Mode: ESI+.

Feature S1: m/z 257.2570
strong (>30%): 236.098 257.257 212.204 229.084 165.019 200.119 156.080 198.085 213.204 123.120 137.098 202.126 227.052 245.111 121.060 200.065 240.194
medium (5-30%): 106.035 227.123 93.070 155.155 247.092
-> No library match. No formula scored well. RT 4.5 min.

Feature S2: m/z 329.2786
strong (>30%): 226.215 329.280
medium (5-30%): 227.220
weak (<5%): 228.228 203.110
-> Tentative composition C18H37N2O3+. This ion alone may not settle the call. Estimated probability 0.69. RT 4.5 min.
Fragment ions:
  226.215 C14H28NO+
  329.280 C18H37N2O3+ (precursor)

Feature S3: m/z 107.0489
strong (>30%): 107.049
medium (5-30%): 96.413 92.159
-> Tentative composition C7H7O+. May be an in-source fragment. RT 4.5 min.

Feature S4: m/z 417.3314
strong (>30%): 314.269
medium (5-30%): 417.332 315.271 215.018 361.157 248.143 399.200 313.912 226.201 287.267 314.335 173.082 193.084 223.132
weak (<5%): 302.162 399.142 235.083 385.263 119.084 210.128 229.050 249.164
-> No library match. Candidate ion formulas, none certain: C22H45N2O5+ 0.09. RT 4.6 min.

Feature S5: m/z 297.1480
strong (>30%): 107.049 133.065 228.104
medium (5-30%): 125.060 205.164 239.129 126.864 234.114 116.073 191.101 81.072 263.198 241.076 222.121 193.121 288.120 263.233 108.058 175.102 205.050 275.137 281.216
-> C19H21O3+; most likely C19H20O3 as [M+H]+. No structure assigned. Some main peaks are unassigned, so the spectrum may be mixed. RT 4.6 min.

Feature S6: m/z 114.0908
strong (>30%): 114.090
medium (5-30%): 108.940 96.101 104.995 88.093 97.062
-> The ion is C6H12NO+. RT 4.6 min.

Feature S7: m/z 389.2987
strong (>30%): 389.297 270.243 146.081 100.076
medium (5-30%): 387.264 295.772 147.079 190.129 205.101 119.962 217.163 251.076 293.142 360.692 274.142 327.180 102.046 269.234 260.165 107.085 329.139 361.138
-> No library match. Candidate ion formulas, none certain: C20H41N2O5+ 0.08. Low-mass fragments fit 146.081 C6H12NO3+, 107.085 C8H11+, 100.076 C5H10NO+. RT 4.6 min.

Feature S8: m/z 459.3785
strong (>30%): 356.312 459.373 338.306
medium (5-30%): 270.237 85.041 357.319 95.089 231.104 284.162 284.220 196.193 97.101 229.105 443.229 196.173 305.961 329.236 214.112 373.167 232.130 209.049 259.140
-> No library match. Candidate ion formulas, none certain: C25H51N2O5+ 0.14. Low-mass fragments fit 97.101 C7H13+. RT 4.6 min.

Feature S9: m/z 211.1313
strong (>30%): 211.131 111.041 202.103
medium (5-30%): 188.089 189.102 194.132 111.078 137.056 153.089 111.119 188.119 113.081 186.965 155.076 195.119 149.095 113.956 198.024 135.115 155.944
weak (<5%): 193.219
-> Tentative composition C12H19O3+. A better scan would help confirm this. Some main peaks are unassigned, so the spectrum may be mixed. RT 4.6 min.

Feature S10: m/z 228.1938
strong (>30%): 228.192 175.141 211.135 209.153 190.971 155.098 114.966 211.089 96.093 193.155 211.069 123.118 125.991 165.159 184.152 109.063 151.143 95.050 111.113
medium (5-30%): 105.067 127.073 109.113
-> The ion is C13H26NO2+. A better scan would help confirm this. Some main peaks are unassigned, so the spectrum may be mixed. RT 4.6 min.

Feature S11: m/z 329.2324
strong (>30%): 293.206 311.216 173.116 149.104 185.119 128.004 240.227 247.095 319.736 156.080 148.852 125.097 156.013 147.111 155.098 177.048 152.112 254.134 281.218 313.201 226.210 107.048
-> Tentative composition C18H33O5+. A better scan would help confirm this. Some main peaks are unassigned, so the spectrum may be mixed. RT 4.6 min.

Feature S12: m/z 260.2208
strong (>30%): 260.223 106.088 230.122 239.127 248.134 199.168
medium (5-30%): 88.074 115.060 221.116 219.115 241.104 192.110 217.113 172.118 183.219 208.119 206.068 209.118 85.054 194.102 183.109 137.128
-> Tentative composition C14H30NO3+. Some main peaks are unassigned, so the spectrum may be mixed. RT 4.6 min.

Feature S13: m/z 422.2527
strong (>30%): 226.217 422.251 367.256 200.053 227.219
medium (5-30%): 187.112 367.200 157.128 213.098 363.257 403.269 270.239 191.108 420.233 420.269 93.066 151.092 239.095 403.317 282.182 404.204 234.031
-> Tentative composition C23H36NO6+. Some main peaks are unassigned, so the spectrum may be mixed. RT 4.7 min.

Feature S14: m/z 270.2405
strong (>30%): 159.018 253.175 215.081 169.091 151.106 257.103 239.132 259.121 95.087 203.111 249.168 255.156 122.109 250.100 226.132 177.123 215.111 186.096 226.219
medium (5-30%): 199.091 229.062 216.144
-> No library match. No formula scored well. RT 4.7 min.

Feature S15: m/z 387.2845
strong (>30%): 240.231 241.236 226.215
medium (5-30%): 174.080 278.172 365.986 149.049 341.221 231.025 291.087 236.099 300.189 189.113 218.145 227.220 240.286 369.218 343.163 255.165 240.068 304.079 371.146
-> Tentative composition C20H39N2O5+. Estimated probability 0.57. RT 4.7 min.
Fragment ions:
  226.215 C14H28NO+
  240.231 C15H30NO+

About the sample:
Organism: Homo sapiens
MS platform: maXis
Extract: ethanol-water (1:1)
Clinical group: healthy
Material: skin swab, thumb
Method: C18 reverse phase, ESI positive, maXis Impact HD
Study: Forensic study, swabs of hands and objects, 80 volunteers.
Tags: Forensic, Objects, Human habitat, Hands, Skin, Swab
Accession: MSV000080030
